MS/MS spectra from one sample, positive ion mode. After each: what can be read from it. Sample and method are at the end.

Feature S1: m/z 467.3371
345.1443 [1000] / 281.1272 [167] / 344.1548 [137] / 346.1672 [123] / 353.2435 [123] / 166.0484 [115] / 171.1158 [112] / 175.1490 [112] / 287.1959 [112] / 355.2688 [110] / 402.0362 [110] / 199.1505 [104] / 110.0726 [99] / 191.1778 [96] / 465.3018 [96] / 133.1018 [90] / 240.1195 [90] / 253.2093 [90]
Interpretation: Ion formula probably C27H47O6+. This scan alone may not settle the call. Much of the strong signal is not assigned to this ion. Retention 3.7 min.

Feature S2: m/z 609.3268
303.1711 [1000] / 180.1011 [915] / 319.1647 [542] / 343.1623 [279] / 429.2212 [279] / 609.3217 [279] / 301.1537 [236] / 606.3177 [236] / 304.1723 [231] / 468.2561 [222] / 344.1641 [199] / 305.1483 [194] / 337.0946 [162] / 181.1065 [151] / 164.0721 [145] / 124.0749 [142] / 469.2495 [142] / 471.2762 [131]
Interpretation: Ion formula probably C33H45N4O7+. This scan alone may not settle the call. Confidence 0.70. Retention 4.0 min.
Candidates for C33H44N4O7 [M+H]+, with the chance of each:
  CCC1=C(C)C(Cc2[nH]c(Cc3[nH]c(CC4NC(=O)C(C)=C4CCO)c(C)c3CCC(=O)O)c(CCC(=O)O)c2C)NC1=O (19%)
  CC=C1C(=O)NC(Cc2[nH]c(Cc3[nH]c(=CC4NC(=O)C(C)C4CC)c(=CO)c3CCC(=O)O)c(CCC(=O)O)c2C)C1C (3%)
  CCC1C(=O)NC(Cc2[nH]c(Cc3[nH]c(C=C4NC(=O)C(C)C4CC)c(C)c3CCC(=O)O)c(CCC(=O)O)c2C)C1=CO (3%)
  not listed (75%)
Fragment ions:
  124.0749 C7H10NO+
  180.1011 C10H14NO2+
  301.1537 C17H21N2O3+
  303.1711 C17H23N2O3+
  305.1483 C16H21N2O4+
  319.1647 C17H23N2O4+
  337.0946 C17H13N4O4+
  343.1623 C14H23N4O6+
  344.1641 C23H22NO2+
  468.2561 C31H34NO3+ loss of C2H11N3O4
  469.2495 C30H33N2O3+ loss of C3H12N2O4
  609.3217 C33H45N4O7+ precursor

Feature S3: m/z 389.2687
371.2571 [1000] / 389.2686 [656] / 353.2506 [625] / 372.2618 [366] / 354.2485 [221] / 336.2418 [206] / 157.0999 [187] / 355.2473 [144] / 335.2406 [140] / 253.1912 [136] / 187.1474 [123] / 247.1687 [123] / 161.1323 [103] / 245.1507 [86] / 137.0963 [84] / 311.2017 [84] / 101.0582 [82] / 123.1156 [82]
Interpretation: Ion formula C24H37O4+; adduct and structure open. This scan alone may not settle the call. Retention 3.3 min.

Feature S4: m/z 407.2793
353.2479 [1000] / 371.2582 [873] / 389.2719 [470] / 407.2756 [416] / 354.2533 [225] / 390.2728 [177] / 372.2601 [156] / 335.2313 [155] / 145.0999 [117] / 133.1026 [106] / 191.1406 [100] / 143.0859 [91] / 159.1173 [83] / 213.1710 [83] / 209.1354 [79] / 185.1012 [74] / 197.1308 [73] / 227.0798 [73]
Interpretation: Likely 3-alpha-7-beta-12-keto, CC(CCC(=O)O)C1CCC2C3C(O)CC4CC(O)CCC4(C)C3CC(=O)C12C or a close isomer (C24H38O5, [M+H]+). Likely class: Steroids and steroid derivatives. This scan alone may not settle the call. Confidence 0.73. Retention 4.1 min.
Candidates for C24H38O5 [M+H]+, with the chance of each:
  3-alpha-7-beta-12-keto, CC(CCC(=O)O)C1CCC2C3C(O)CC4CC(O)CCC4(C)C3CC(=O)C12C (23%)
  CC(CCC(=O)O)C1CCC2C3C(=O)CC4CC(O)CCC4(C)C3C(O)CC12C (8%)
  3alpha,12beta-Dihydroxy-11-oxo-5beta-cholan-24-oic Acid, CC(CCC(=O)O)C1CCC2C3CCC4CC(O)CCC4(C)C3C(=O)C(O)C12C (7%)
  CC(CCC(=O)O)C1CC(=O)C2C3CCC4CC(O)CCC4(C)C3CC(O)C12C (3%)
  not listed (59%)
Fragment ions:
  143.0859 C11H11+
  159.1173 C12H15+
  353.2479 C24H33O2+ loss of 3 H2O
  371.2582 C24H35O3+ loss of 2 H2O
  389.2719 C24H37O4+ loss of H2O

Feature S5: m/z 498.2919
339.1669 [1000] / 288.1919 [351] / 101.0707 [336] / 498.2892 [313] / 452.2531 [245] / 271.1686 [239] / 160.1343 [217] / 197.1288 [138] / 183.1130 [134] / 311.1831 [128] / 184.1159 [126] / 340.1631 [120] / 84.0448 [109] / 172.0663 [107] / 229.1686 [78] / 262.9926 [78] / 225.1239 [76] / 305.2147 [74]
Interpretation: Low-mass fragments fit 160.1343 C8H18NO2+, 101.0707 C4H9N2O+, 84.0448 C4H6NO+. Retention 3.4 min.

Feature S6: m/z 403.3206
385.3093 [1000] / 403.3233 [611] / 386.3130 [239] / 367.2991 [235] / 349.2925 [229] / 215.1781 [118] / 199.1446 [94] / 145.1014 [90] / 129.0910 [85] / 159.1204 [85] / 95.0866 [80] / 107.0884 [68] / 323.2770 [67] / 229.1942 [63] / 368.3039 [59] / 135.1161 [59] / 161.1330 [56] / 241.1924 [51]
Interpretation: Tentatively CC(CCC(O)CCO)C1CCC2C3C(O)CC4CC(O)CCC4(C)C3CC(O)C12C or a related isomer (C26H46O5, [M+H-2H2O]+). Likely class: Steroids and steroid derivatives. Confidence 0.64. Retention 3.8 min.
Fragment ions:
  95.0866 C7H11+
  129.0910 C7H13O2+
  135.1161 C10H15+
  145.1014 C11H13+
  161.1330 C12H17+
  215.1781 C16H23+ loss of C10H20O3
  229.1942 C17H25+ loss of C9H18O3
  367.2991 C26H39O+ loss of 2 H2O
  385.3093 C26H41O2+ loss of H2O
  403.3233 C26H43O3+ precursor

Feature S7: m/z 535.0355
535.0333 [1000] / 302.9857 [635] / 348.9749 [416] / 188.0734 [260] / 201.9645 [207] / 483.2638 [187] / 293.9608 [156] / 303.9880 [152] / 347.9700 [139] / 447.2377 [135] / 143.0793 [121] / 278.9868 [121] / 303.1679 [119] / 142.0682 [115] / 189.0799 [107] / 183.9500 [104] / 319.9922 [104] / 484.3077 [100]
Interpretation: Not annotated. Retention 3.6 min.

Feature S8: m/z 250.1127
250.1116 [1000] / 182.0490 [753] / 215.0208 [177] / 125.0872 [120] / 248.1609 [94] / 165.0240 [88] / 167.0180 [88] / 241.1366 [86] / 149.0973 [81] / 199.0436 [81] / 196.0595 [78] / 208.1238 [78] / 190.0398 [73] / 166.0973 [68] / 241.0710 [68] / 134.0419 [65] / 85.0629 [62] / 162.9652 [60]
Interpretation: Ion formula probably C11H16N5S+. This scan alone may not settle the call. Retention 3.9 min.

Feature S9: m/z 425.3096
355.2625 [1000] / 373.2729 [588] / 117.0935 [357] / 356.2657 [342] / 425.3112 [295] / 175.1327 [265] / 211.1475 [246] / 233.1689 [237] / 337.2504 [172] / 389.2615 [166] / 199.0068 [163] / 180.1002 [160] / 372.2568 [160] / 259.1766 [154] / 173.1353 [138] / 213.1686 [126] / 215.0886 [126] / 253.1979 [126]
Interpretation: Ion formula probably C21H45O8+. This scan alone may not settle the call. Much of the strong signal is not assigned to this ion. Retention 3.9 min.

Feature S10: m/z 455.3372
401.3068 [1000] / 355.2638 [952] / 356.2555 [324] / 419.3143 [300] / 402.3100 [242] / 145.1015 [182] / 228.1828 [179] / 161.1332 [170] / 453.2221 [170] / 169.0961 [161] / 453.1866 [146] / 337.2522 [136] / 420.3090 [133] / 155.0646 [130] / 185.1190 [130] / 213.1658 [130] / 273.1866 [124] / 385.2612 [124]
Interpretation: Ion formula probably C26H47O6+. Confidence 0.55. Retention 4.0 min.
Candidates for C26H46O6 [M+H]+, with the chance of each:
  27-Norcholestanehexol, CC(CCC(O)C(O)CO)C1CCC2C3C(O)CC4CC(O)CCC4(C)C3CC(O)C12C (21%)
  not listed (79%)
Fragment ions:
  145.1015 C11H13+
  161.1332 C12H17+
  337.2522 C24H33O+ loss of C2H14O5
  355.2638 C24H35O2+ loss of C2H12O4
  385.2612 C21H37O6+ loss of C5H10
  401.3068 C26H41O3+ loss of 3 H2O
  419.3143 C26H43O4+ loss of 2 H2O

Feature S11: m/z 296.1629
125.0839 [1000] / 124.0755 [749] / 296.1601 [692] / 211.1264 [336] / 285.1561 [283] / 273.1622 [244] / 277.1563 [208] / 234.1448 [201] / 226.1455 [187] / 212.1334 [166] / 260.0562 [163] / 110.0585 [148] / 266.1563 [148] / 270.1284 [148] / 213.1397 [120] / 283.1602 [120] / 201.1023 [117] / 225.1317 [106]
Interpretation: Ranked ion formulas (unconfirmed): C12H27NO5P+, score 0.14. Retention 3.6 min.

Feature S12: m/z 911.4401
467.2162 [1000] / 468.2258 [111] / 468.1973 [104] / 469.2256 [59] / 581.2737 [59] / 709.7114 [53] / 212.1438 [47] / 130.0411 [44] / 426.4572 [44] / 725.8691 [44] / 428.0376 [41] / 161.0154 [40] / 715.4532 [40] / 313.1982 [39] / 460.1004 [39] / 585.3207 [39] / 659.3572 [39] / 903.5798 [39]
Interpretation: Tentatively JBIR-94, COc1cc(CCC(=O)NCCCCNC(=O)CCc2ccc(O)c(OC)c2)ccc1O (C24H32N2O6, [2M+Na]+). Likely class: Phenols. This ion alone may not settle the call. Confidence 0.61. Retention 3.1 min.
Fragment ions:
  212.1438 C15H18N+

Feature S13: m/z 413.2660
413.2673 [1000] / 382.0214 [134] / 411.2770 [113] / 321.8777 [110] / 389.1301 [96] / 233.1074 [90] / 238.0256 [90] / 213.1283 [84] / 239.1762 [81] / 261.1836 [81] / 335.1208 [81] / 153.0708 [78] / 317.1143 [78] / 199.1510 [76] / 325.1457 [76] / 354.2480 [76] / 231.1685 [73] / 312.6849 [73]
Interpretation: Ion formula C24H38NaO4+; adduct and structure open. This ion alone may not settle the call. Retention 3.9 min.

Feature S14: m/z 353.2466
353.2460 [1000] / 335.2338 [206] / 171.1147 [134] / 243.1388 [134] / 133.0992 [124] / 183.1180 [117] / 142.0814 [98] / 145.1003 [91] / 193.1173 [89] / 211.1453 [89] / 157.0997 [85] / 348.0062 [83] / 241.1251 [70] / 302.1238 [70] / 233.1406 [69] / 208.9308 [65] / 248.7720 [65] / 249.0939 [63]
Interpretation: Ion formula probably C24H33O2+. Retention 3.6 min.

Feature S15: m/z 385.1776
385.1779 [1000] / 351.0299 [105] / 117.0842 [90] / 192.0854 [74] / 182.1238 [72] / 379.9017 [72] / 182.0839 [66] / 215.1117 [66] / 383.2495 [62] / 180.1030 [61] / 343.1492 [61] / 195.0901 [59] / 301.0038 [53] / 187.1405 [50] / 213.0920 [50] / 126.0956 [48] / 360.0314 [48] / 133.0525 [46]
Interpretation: Ion formula probably C21H25N2O5+. This scan alone may not settle the call. Retention 3.5 min.

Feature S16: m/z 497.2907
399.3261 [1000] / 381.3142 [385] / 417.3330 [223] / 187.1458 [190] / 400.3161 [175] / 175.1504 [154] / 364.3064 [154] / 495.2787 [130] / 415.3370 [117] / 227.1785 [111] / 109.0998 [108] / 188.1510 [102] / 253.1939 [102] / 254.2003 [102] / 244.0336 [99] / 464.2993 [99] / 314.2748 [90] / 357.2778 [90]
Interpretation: Ion formula C27H45O6S+; adduct and structure open. This scan alone may not settle the call. Retention 4.1 min.

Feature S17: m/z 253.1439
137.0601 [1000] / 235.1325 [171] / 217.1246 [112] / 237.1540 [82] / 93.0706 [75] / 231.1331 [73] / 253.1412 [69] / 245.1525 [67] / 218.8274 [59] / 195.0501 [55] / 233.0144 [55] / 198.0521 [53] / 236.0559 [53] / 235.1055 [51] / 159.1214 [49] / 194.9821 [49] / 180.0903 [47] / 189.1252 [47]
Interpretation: Ion formula probably C14H21O4+. Confidence 0.83. Retention 3.7 min.
Fragment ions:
  93.0706 C7H9+ loss of C7H12O4
  137.0601 C8H9O2+ loss of C6H12O2
  235.1325 C14H19O3+ loss of H2O
  253.1412 C14H21O4+ precursor

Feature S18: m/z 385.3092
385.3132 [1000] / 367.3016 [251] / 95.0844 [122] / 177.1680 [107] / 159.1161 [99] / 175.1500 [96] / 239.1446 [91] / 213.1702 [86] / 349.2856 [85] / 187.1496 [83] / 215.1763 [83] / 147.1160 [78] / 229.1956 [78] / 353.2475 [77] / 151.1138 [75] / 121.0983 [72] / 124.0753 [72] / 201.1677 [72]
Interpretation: Ion formula probably C26H41O2+. Retention 3.8 min.

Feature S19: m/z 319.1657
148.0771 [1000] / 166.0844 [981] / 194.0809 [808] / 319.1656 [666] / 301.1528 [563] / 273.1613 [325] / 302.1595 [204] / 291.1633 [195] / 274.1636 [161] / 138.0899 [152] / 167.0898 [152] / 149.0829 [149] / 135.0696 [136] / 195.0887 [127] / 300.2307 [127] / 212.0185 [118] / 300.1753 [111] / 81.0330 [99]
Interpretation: Ion C17H23N2O4+, likely [M+H]+ of C17H22N2O4; structure open. Confidence 0.81. Retention 3.3 min.
Candidates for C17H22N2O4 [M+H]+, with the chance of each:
  CCc1c(Cc2[nH]c(C(=O)O)c(C)c2CC)[nH]c(C(=O)O)c1C (14%)
  not listed (86%)
Fragment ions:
  81.0330 C5H5O+
  148.0771 C9H10NO+ loss of C8H13NO3
  194.0809 C10H12NO3+ loss of C7H11NO
  273.1613 C16H21N2O2+ loss of CH2O2
  301.1528 C17H21N2O3+ loss of H2O
  319.1656 C17H23N2O4+ precursor

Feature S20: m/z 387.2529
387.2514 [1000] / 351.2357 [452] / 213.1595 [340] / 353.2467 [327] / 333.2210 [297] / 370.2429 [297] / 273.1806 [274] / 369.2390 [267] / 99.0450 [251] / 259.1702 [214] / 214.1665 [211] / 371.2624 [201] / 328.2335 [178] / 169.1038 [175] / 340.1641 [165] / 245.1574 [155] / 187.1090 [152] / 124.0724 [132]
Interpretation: Ion C24H35O4+, likely [M+H]+ of C24H34O4; structure open. Retention 3.7 min.

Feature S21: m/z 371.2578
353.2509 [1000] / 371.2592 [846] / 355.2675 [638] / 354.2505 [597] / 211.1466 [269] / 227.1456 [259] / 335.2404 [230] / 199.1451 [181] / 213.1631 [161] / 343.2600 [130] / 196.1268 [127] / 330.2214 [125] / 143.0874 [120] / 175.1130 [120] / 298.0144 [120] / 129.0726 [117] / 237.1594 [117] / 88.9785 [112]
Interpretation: Ion formula C24H35O3+; adduct and structure open. This scan alone may not settle the call. Retention 3.9 min.

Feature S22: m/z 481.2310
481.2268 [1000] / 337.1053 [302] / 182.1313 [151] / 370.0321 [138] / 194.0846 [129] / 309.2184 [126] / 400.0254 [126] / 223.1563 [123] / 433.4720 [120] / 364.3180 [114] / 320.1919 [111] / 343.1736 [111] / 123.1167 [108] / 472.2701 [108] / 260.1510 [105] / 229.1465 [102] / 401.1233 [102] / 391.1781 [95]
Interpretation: Ion formula probably C25H34N2NaO6+. This ion alone may not settle the call. Confidence 0.74. Retention 3.3 min.
Fragment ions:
  123.1167 C9H15+
  260.1510 C12H22NO5+
  337.1053 C18H18NaO5+ loss of C7H16N2O
  481.2268 C25H34N2NaO6+ precursor

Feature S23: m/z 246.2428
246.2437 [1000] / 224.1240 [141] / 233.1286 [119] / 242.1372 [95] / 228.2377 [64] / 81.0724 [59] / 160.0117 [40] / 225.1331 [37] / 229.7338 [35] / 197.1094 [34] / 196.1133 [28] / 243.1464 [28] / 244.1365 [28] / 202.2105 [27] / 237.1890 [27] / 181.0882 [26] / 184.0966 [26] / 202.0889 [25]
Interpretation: Ion formula probably C14H32NO2+. Retention 4.0 min.

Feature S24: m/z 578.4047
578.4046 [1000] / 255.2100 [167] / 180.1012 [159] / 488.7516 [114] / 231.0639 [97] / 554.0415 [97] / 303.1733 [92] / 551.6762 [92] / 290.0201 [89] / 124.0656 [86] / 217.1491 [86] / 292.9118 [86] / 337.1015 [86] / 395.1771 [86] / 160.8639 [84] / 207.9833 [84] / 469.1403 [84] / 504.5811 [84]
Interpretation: Ion formula probably C33H56NO7+. This scan alone may not settle the call. Retention 3.5 min.

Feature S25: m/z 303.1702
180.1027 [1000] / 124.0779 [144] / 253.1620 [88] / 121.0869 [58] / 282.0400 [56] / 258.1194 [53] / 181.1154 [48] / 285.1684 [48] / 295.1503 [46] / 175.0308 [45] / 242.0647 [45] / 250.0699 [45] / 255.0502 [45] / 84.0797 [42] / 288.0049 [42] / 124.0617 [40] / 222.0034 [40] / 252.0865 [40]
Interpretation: Ion formula probably C17H23N2O3+. Confidence 0.55. Retention 3.2 min.
Fragment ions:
  84.0797 C5H10N+
  121.0869 C5H13O3+ loss of C12H10N2
  180.1027 C10H14NO2+ loss of C7H9NO

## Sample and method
Organism or sample type: Homo sapiens
MS platform: impact
Material: feces
Clinical group: healthy
Time: day 0
Extract: ethanol-water (9:1)
Method: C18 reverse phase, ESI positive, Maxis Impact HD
Title: Malawi Legume Study
Tags: Stool, metabolomics
